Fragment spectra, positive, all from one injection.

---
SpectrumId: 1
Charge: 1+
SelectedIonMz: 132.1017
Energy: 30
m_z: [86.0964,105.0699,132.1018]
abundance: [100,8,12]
label: ["C5H12N+",null,"C6H14NO2+ (precursor)"]
ID: [M+H]+ of C6H13NO2; a weak lead is Leucine, CC(C)CC(N)C(=O)O or something close to it. Class: Carboxylic acids and derivatives. Confidence 0.61. Elutes at 3.0 min.
Possible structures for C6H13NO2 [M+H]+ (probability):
Leucine, CC(C)CC(N)C(=O)O 0.61
Isoleucine, CCC(C)C(N)C(=O)O 0.05
none of these 0.34

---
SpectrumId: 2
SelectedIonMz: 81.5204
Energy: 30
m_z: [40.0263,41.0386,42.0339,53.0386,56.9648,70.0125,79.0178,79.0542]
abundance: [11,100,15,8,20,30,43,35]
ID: Unknown. The spectrum may be mixed. Elutes at 3.0 min.

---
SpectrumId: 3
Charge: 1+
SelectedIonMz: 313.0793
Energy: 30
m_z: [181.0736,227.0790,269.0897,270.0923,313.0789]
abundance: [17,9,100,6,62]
label: ["C10H10N2Na+","C11H12N2NaO2+","C13H14N2NaO3+",null,"C14H14N2NaO5+ (precursor)"]
ID: [M+Na]+ of C14H14N2O5; best candidate, uncertain: Malonyltryptophan, O=C(O)CC(=O)NC(Cc1c[nH]c2ccccc12)C(=O)O. Confidence 0.61. Elutes at 3.0 min.
Possible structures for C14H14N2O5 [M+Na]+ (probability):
Malonyltryptophan, O=C(O)CC(=O)NC(Cc1c[nH]c2ccccc12)C(=O)O 0.61
none of these 0.39

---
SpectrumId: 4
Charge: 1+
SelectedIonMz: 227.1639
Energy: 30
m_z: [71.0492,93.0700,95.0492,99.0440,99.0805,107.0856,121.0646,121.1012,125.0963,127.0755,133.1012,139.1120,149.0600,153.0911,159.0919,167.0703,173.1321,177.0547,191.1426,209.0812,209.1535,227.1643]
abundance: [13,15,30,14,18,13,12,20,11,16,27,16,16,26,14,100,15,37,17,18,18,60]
label: ["C4H7O+","C7H9+","C6H7O+","C5H7O2+","C6H11O+","C8H11+","C8H9O+","C9H13+","C8H13O+","C7H11O2+","C10H13+","C9H15O+",null,"C9H13O2+",null,null,"C13H17+",null,"C13H19O+",null,"C13H21O2+","C13H23O3+ (precursor)"]
ID: Ion C13H23O3+, likely [M+H]+ of C13H22O3; structure open. Confidence 0.94. Elutes at 3.0 min.

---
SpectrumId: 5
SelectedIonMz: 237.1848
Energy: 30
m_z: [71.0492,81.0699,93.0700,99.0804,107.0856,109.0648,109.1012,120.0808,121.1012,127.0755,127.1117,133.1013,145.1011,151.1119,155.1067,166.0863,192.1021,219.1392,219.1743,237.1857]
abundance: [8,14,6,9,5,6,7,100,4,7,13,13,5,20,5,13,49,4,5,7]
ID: By mass alone: 155.1067 C9H15O2+, 151.1119 C10H15O+, 133.1013 C10H13+, 127.1117 C8H15O+, 127.0755 C7H11O2+, 109.1012 C8H13+, 109.0648 C7H9O+, 107.0856 C8H11+, 99.0804 C6H11O+, 93.0700 C7H9+, 81.0699 C6H9+, 71.0492 C4H7O+. Elutes at 3.0 min.

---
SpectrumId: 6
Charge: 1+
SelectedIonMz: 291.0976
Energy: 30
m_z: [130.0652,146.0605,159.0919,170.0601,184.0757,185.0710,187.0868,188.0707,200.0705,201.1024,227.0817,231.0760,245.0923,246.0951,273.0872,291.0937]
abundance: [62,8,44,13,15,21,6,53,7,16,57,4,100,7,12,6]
label: ["C9H8N+","C9H8NO+","C10H11N2+","C11H8NO+","C12H10NO+","C11H9N2O+","C11H11N2O+","C11H10NO2+","C12H10NO2+","C12H13N2O+","C13H11N2O2+","C12H11N2O3+","C13H13N2O3+",null,"C14H13N2O4+",null]
ID: [M+H]+ of C14H14N2O5; best candidate, uncertain: Malonyltryptophan, O=C(O)CC(=O)NC(Cc1c[nH]c2ccccc12)C(=O)O. Class: Carboxylic acids and derivatives. Confidence 0.68. Elutes at 3.0 min.
Possible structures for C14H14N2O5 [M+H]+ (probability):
Malonyltryptophan, O=C(O)CC(=O)NC(Cc1c[nH]c2ccccc12)C(=O)O 0.68
none of these 0.32

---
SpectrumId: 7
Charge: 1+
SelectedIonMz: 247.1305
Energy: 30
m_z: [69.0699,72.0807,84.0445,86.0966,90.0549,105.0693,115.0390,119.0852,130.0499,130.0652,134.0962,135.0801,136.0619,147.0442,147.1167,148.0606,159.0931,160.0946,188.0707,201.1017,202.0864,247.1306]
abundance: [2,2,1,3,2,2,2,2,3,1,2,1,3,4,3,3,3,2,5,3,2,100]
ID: By mass alone: 148.0606 C5H10NO4+, 147.1167 C11H15+, 136.0619 C5H6N5+, 135.0801 C9H11O+, 130.0499 C5H8NO3+, 119.0852 C9H11+, 115.0390 C5H7O3+, 90.0549 C3H8NO2+, 86.0966 C5H12N+, 84.0445 C4H6NO+, 72.0807 C4H10N+, 69.0699 C5H9+. Elutes at 3.1 min.

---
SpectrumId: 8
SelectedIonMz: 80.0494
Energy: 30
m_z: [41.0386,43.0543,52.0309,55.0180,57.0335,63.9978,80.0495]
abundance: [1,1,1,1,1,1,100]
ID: Ion formula probably C5H6N+. Elutes at 3.1 min.

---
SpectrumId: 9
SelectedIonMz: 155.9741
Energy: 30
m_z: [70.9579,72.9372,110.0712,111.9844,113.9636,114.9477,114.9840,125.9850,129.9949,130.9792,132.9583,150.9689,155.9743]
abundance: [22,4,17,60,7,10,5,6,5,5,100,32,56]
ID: Likely inorganic or metal-containing ion. Confidence 0.80. Elutes at 3.1 min.

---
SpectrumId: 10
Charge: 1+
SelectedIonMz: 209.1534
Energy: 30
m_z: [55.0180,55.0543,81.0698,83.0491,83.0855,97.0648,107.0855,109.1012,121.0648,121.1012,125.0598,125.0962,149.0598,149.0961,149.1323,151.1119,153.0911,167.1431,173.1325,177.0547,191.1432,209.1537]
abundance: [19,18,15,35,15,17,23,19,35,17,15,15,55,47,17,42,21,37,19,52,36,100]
label: ["C3H3O+","C4H7+","C6H9+","C5H7O+","C6H11+","C6H9O+","C8H11+","C8H13+","C8H9O+","C9H13+","C7H9O2+","C8H13O+",null,"C10H13O+","C11H17+","C10H15O+","C9H13O2+","C11H19O+","C13H17+",null,"C13H19O+","C13H21O2+ (precursor)"]
ID: Ion C13H21O2+, likely [M+H]+ of C13H20O2; structure open. Confidence 0.88. Elutes at 3.1 min.

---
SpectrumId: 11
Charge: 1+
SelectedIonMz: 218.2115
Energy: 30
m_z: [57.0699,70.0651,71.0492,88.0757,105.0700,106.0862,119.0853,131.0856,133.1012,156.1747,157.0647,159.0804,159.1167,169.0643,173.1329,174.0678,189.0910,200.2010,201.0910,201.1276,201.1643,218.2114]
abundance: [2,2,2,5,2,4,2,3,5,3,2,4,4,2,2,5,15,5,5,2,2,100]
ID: Ion formula C12H28NO2+; adduct and structure open. A better scan would help confirm this. Elutes at 3.1 min.

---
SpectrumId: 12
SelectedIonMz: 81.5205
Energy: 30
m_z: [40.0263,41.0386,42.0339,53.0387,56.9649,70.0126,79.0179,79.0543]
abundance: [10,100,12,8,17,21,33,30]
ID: Unassigned. The spectrum may be mixed. Elutes at 3.1 min.

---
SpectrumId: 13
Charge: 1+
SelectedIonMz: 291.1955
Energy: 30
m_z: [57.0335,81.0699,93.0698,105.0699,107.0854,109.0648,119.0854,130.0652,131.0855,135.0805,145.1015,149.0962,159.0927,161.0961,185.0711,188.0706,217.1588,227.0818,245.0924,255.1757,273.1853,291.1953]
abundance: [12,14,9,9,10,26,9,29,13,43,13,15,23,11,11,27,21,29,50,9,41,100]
label: ["C3H5O+","C6H9+","C7H9+","C8H9+","C8H11+","C7H9O+","C9H11+",null,"C10H11+","C9H11O+","C11H13+","C10H13O+",null,"C11H13O+",null,null,"C15H21O+",null,null,null,"C18H25O2+","C18H27O3+ (precursor)"]
ID: Ion formula C18H27O3+; adduct and structure open. Confidence 0.99. Elutes at 3.1 min.

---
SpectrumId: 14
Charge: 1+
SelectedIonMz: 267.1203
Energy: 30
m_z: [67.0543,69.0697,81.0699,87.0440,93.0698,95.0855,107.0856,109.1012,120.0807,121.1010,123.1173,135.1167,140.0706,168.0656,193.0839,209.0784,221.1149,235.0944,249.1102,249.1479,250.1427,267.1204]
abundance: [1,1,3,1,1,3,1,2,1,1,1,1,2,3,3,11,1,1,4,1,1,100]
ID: Candidate ion formulas, none certain: C12H20NaO5+, score 0.17. Losses from the precursor: H2O to 249.1102, CH2O2 to 221.1149. By mass alone: 135.1167 C10H15+, 123.1173 C9H15+, 121.1010 C9H13+, 120.0807 C8H10N+, 109.1012 C8H13+, 107.0856 C8H11+, 95.0855 C7H11+, 93.0698 C7H9+, 87.0440 C4H7O2+, 81.0699 C6H9+, 69.0697 C5H9+, 67.0543 C5H7+. Elutes at 3.1 min.

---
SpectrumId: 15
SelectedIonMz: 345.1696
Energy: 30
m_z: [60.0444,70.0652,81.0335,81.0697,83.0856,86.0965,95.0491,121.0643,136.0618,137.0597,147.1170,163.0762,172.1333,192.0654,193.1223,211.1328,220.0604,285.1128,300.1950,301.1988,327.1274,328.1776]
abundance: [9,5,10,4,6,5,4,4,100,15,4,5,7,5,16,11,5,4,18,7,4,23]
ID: Ion formula C20H25O5+; adduct and structure open. A better scan would help confirm this. Some main peaks are unassigned, so the spectrum may be mixed. Elutes at 3.1 min.

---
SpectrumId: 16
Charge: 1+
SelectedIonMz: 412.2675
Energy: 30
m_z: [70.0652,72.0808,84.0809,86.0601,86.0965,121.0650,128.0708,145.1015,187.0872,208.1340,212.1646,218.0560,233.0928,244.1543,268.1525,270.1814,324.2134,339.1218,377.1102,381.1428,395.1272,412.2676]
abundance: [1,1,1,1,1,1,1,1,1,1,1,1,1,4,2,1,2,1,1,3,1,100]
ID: By mass alone: 145.1015 C11H13+, 128.0708 C6H10NO2+, 121.0650 C8H9O+, 86.0965 C5H12N+, 86.0601 C4H8NO+, 84.0809 C5H10N+, 72.0808 C4H10N+, 70.0652 C4H8N+. Elutes at 3.1 min.

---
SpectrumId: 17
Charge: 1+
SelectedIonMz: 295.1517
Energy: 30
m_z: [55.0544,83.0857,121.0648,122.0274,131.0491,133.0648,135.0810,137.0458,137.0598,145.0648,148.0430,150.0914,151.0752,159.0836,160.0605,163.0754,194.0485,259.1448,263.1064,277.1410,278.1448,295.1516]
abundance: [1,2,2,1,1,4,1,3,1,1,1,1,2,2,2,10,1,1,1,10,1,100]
label: ["C4H7+","C6H11+","C8H9O+",null,"C9H7O+","C9H9O+","C9H11O+",null,"C8H9O2+","C10H9O+",null,null,"C9H11O2+",null,null,null,null,null,null,"C14H22NaO4+",null,"C14H24NaO5+ (precursor)"]
ID: Ion formula probably C14H24NaO5+. This ion alone may not settle the call. Confidence 0.78. Elutes at 3.1 min.

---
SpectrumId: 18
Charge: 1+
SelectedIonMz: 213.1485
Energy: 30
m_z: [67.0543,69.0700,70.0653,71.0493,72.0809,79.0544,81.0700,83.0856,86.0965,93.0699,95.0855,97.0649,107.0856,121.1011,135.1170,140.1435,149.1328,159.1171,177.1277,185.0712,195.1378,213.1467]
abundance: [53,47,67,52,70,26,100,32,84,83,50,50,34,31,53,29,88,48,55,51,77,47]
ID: Losses from the precursor: H2O to 195.1378, 2 H2O to 177.1277, 3 H2O to 159.1171, CH2O2 + H2O to 149.1328. By mass alone: 149.1328 C11H17+, 140.1435 C9H18N+, 135.1170 C10H15+, 121.1011 C9H13+, 107.0856 C8H11+, 97.0649 C6H9O+, 95.0855 C7H11+, 93.0699 C7H9+, 83.0856 C6H11+, 81.0700 C6H9+, 79.0544 C6H7+, 71.0493 C4H7O+, 69.0700 C5H9+, 67.0543 C5H7+. Elutes at 3.2 min.

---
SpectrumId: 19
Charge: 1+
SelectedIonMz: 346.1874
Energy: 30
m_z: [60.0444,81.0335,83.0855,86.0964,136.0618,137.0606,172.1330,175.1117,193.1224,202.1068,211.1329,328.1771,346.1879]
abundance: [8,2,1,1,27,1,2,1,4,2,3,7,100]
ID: Candidate ion formulas, none certain: C17H24N5O3+, score 0.72. The first would be C17H23N5O3 as [M+H]+. Under C17H24N5O3+: main product ions: 328.1771 C17H22N5O2+, 211.1329 C12H19O3+, 193.1224 C12H17O2+, 175.1117 C12H15O+, 172.1330 C9H18NO2+, 137.0606 C8H9O2+, 136.0618 C5H6N5+, 86.0964 C5H12N+, 83.0855 C6H11+, 81.0335 C5H5O+, 60.0444 C2H6NO+. Losses from the precursor: H2O to 328.1771. Elutes at 3.2 min.

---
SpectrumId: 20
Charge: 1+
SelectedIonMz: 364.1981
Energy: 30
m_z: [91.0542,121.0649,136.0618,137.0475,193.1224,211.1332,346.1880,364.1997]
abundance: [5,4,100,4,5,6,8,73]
label: ["C7H7+","C8H9O+","C5H6N5+",null,"C12H17O2+","C12H19O3+","C17H24N5O3+","C17H26N5O4+ (precursor)"]
ID: Ion formula probably C17H26N5O4+. Confidence 0.66. Elutes at 3.2 min.

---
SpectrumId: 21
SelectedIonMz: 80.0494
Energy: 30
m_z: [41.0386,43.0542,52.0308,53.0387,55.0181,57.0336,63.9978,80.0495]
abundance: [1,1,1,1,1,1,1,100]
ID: Ion formula probably C5H6N+. Elutes at 3.2 min.

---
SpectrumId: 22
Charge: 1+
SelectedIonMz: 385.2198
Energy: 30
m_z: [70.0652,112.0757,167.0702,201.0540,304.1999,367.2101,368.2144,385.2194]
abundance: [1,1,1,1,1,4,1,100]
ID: Candidate ion formulas, none certain: C19H30N4NaO3+, score 0.13. Losses from the precursor: H2O to 367.2101. By mass alone: 112.0757 C6H10NO+, 70.0652 C4H8N+. Elutes at 3.2 min.

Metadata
Species: Medicago sativa (alfalfa silage)
MS platform: Thermo Orbitrap Exploris 120
Material: alfalfa silage
Method: positive mode
Treatment: no inoculation (water spray control)
Sample: chromatography: Reversed phase; Phenomenex Kinetex HILIC (50 x 2.1 mm, 2.6 μm); factor: No inoculation; sample source: CK Silage
Study: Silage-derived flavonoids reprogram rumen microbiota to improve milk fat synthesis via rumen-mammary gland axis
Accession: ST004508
